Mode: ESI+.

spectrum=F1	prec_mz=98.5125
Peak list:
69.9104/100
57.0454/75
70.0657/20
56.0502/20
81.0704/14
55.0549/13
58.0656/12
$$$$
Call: Formula: undetermined. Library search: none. tR 8.4 min.

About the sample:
Mass spectrometer: Q Exactive Plus
Study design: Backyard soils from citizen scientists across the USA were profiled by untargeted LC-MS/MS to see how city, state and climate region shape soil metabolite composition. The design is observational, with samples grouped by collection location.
This injection: state: CA; extract: methanol/dichloromethane/ethyl acetate/acetonitrile 1:1:1:1; setting: city: Ladera Ranch; material: backyard soil; method: C18 reverse phase, positive mode, Q Exactive Plus
Project: Universtiy of Oklahoma USA soils 2019
